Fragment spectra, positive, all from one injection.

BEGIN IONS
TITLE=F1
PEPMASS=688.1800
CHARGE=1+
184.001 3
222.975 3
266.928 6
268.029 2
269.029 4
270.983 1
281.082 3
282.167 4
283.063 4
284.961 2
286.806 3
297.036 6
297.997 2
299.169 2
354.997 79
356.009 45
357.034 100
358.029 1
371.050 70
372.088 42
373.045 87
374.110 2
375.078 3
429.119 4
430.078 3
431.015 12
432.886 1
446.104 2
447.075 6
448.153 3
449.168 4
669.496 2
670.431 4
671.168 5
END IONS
Likely siloxane background ion. A better scan would help confirm this. Observed at 15.9 min.

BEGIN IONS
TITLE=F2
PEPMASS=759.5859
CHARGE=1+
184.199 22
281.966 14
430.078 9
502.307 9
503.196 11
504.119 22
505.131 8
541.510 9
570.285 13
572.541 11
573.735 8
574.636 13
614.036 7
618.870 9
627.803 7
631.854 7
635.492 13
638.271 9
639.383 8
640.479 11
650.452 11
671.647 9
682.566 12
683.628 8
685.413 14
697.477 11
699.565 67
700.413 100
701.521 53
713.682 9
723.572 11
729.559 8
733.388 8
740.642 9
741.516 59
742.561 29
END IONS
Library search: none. Formula: undetermined. Losses from the precursor: NH3 to 742.561, C2H4O2 to 699.565. Observed at 16.0 min.

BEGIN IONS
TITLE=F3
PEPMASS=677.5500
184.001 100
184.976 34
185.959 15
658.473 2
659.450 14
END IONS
Likely inorganic or metal-containing ion. A better scan would help confirm this. Observed at 15.9 min.

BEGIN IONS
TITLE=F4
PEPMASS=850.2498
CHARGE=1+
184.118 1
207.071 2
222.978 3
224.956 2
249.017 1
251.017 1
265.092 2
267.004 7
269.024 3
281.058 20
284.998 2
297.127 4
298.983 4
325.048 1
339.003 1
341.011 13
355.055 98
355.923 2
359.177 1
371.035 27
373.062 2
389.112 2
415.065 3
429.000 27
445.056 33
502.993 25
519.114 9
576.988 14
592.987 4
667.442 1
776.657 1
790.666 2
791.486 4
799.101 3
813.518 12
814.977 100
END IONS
Likely siloxane background ion. A better scan would help confirm this. Observed at 15.6 min.

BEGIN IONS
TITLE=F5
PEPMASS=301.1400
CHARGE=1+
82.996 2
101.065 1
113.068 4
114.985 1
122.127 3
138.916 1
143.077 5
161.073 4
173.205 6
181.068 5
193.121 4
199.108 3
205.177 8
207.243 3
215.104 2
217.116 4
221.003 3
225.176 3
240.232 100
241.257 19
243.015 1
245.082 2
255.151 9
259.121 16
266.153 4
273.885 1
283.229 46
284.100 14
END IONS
Tentative composition C16H22NaO4+. Another ion of the same compound would help confirm this. Some main peaks are unassigned, so the spectrum may be mixed. Observed at 15.4 min.

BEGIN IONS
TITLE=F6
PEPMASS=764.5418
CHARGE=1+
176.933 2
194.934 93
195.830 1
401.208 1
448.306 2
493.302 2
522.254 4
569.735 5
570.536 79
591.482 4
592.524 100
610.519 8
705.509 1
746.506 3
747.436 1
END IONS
Tentative composition C40H79NO10P+. A better scan would help confirm this. Observed at 16.0 min.

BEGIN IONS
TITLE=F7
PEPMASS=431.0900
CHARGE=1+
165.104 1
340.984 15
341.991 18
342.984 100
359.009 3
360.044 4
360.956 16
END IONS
Likely inorganic or metal-containing ion. A better scan would help confirm this. Observed at 16.2 min.

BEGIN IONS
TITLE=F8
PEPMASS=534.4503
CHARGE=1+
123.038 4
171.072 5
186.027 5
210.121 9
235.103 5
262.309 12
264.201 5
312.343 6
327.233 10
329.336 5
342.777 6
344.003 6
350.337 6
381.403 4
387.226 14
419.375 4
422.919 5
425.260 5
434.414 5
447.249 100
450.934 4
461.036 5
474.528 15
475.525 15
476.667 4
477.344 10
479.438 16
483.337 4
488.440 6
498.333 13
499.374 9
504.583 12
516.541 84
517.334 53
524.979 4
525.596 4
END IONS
Tentative composition C33H60NO4+. A better scan would help confirm this. Some main peaks are unassigned, so the spectrum may be mixed. Observed at 15.5 min.

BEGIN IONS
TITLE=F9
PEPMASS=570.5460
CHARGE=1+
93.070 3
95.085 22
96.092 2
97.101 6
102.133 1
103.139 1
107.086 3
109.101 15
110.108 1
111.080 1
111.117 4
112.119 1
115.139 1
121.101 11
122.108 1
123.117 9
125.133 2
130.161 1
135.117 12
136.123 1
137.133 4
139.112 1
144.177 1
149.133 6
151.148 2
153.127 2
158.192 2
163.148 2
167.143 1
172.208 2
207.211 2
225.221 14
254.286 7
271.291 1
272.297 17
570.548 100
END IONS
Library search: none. Formula: undetermined. Small ions: 163.148 C12H19+, 153.127 C10H17O+, 151.148 C11H19+, 149.133 C11H17+, 137.133 C10H17+, 135.117 C10H15+, 125.133 C9H17+, 123.117 C9H15+, 121.101 C9H13+, 111.117 C8H15+, 109.101 C8H13+, 107.086 C8H11+, 97.101 C7H13+, 95.085 C7H11+, 93.070 C7H9+. Observed at 16.0 min.

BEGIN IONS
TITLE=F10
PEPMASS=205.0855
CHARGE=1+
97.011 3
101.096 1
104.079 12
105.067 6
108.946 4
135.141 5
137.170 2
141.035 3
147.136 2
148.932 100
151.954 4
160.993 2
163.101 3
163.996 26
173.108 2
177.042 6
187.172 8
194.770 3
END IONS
Tentative composition C12H13O3+. A better scan would help confirm this. Some main peaks are unassigned, so the spectrum may be mixed. Observed at 15.7 min.

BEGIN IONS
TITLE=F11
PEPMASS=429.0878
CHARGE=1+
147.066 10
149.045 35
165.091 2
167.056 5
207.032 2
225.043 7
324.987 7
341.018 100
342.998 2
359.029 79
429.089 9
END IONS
Likely siloxane background ion. Observed at 16.1 min.

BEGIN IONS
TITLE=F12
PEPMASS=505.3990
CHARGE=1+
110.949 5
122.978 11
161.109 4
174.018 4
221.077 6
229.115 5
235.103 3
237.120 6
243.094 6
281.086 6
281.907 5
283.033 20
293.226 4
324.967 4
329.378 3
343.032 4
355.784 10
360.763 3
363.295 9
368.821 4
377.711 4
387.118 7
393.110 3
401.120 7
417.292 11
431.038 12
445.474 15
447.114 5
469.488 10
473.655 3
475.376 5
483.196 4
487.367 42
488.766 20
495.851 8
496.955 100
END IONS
Tentative composition C30H53N2O4+. A better scan would help confirm this. Some main peaks are unassigned, so the spectrum may be mixed. Observed at 15.3 min.

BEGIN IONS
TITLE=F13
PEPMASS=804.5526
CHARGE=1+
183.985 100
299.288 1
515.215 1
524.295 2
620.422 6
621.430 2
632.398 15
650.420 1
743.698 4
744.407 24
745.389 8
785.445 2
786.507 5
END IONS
Tentative composition C46H79NO8P+. Another ion of the same compound would help confirm this. Some main peaks are unassigned, so the spectrum may be mixed. Observed at 15.9 min.

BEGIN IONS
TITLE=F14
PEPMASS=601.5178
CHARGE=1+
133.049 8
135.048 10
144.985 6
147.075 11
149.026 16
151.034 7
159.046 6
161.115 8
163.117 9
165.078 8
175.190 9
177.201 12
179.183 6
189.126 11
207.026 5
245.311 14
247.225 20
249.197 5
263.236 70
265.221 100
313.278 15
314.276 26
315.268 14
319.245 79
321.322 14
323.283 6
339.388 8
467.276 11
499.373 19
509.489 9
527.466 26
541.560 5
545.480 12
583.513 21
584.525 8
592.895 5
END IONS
Tentative composition C39H69O4+. Observed at 15.5 min.

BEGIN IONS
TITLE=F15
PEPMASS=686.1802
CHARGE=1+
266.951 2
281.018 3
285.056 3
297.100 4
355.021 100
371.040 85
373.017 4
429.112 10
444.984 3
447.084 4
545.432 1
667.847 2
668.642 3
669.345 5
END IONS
Likely siloxane background ion. A better scan would help confirm this. Observed at 16.0 min.

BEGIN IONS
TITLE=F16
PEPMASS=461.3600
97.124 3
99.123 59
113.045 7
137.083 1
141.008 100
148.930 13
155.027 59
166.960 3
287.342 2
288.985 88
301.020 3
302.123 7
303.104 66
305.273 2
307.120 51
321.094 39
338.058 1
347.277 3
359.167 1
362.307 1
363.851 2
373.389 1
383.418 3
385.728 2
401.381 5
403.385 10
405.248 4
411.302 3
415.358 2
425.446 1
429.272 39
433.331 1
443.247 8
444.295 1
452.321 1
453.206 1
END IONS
Tentative composition C29H49O4+. A better scan would help confirm this. Some main peaks are unassigned, so the spectrum may be mixed. Observed at 16.1 min.

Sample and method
Source: Homo sapiens
Mass spectrometer: LTQ Velos ETD
Sample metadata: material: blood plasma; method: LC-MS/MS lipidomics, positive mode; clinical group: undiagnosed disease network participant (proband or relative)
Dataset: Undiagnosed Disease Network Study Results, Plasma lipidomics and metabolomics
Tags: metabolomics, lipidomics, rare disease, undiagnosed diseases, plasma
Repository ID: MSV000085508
